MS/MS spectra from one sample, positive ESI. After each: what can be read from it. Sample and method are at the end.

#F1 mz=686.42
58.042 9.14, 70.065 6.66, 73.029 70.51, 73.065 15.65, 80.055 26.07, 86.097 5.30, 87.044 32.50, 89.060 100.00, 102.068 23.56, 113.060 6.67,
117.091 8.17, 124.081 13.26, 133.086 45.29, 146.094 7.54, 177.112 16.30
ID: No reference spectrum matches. Formula: undetermined. RT 95 s.

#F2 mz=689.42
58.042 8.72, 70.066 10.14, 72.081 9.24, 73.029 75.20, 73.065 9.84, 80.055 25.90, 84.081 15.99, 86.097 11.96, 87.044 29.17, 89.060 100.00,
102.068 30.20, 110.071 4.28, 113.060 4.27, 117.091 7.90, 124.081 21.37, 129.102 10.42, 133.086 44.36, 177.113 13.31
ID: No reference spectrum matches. Formula: undetermined. RT 97 s.

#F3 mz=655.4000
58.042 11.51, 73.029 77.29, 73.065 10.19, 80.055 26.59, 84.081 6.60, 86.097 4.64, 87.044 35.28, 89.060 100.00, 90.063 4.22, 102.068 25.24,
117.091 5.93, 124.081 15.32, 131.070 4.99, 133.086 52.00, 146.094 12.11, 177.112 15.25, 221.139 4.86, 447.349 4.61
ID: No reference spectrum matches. Formula: undetermined. RT 95 s.

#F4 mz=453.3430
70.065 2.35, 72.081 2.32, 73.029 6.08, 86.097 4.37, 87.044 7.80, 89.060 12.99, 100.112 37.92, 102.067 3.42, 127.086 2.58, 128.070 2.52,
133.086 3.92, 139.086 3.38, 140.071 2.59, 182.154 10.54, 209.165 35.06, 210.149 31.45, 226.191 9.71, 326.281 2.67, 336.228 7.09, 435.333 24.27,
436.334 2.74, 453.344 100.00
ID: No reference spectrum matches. Formula: undetermined. RT 96 s.

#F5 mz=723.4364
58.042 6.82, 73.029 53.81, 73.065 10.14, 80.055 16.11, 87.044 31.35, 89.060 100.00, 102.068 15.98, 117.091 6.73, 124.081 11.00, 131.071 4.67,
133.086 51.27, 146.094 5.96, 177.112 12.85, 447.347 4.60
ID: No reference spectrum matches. Formula: undetermined. RT 86 s.

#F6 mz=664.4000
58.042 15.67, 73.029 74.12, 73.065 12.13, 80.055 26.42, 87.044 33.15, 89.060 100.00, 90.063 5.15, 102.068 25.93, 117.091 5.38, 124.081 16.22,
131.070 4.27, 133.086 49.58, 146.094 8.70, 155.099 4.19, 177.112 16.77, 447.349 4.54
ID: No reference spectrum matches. Formula: undetermined. RT 89 s.

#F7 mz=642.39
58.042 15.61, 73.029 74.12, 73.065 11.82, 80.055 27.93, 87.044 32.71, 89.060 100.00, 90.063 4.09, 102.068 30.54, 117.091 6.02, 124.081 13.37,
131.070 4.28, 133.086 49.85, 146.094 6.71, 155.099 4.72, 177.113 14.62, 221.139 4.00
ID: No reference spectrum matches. Formula: undetermined. RT 90 s.

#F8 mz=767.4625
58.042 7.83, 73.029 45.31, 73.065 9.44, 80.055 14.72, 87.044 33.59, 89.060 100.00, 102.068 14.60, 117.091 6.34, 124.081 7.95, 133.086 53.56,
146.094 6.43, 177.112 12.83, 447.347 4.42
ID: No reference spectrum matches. Formula: undetermined. RT 87 s.

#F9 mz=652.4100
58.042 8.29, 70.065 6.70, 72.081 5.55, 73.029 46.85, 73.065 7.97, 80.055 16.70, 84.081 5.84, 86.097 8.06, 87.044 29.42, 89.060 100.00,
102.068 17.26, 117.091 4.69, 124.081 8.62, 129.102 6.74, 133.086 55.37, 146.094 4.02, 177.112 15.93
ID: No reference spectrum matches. Formula: undetermined. RT 97 s.

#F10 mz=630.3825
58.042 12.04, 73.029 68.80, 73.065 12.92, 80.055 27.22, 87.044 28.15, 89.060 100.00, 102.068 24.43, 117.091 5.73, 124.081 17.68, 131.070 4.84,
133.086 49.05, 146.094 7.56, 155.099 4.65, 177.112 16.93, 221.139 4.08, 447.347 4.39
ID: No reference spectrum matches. Formula: undetermined. RT 92 s.

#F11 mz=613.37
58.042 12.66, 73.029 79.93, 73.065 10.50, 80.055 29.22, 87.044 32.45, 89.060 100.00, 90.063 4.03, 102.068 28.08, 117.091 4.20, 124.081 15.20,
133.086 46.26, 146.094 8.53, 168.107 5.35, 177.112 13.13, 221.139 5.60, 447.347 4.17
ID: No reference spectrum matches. Formula: undetermined. RT 94 s.

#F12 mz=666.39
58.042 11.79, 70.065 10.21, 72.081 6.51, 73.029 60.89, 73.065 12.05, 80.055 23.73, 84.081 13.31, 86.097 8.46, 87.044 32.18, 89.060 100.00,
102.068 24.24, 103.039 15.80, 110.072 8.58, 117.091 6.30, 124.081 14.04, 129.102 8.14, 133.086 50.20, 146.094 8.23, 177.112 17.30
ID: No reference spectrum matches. Formula: undetermined. RT 97 s.

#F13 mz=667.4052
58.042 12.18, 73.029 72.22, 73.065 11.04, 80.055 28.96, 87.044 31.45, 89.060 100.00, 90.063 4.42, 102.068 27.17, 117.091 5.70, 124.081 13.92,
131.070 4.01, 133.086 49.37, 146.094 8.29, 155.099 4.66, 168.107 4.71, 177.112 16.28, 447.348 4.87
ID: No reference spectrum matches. Formula: undetermined. RT 90 s.

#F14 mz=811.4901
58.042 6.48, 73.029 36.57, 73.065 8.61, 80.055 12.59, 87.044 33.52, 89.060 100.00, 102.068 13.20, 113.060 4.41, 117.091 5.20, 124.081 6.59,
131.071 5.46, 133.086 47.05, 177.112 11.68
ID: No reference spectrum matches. Formula: undetermined. RT 88 s.

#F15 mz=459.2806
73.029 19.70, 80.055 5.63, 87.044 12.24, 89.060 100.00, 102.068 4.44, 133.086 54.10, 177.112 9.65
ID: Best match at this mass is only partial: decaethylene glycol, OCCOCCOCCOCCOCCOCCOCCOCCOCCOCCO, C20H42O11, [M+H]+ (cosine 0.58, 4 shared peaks). Formula: undetermined. RT 84 s.

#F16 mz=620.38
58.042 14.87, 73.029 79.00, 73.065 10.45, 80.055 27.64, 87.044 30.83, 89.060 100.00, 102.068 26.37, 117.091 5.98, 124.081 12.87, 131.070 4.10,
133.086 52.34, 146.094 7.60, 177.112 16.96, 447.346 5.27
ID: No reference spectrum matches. Formula: undetermined. RT 93 s.

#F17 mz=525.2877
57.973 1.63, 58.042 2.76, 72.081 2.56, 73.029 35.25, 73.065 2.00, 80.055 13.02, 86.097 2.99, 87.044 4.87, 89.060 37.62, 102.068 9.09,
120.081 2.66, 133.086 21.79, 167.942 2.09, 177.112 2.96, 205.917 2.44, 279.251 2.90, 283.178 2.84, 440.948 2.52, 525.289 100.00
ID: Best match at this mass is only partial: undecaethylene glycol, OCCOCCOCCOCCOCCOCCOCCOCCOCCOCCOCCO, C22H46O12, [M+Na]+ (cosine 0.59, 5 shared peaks). Formula: undetermined. RT 94 s.

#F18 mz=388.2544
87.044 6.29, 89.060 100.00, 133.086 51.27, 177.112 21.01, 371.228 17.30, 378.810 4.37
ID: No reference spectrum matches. Formula: undetermined. RT 82 s.

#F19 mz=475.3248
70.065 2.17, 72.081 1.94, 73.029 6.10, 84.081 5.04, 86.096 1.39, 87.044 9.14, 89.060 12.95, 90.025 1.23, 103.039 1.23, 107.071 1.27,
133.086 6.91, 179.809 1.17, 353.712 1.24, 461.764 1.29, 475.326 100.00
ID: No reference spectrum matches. Formula: undetermined. RT 97 s.

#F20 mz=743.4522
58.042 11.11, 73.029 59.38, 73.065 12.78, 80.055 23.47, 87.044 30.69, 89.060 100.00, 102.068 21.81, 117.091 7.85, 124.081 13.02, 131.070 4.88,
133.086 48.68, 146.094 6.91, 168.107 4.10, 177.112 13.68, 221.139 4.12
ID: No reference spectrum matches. Formula: undetermined. RT 92 s.

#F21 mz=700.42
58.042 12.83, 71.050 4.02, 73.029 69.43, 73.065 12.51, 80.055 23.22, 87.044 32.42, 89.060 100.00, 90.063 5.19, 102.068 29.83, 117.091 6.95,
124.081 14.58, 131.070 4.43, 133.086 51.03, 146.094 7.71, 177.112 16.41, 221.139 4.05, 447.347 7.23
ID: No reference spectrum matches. Formula: undetermined. RT 91 s.

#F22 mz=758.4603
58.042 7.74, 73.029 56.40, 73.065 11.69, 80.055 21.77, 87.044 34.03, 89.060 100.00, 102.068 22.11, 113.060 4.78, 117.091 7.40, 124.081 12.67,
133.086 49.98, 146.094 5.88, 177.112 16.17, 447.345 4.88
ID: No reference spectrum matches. Formula: undetermined. RT 89 s.

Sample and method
MS platform: Q Exactive
Method: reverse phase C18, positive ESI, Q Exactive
Run type: blank
Study: ABX 3D Mouse Plates 1-16
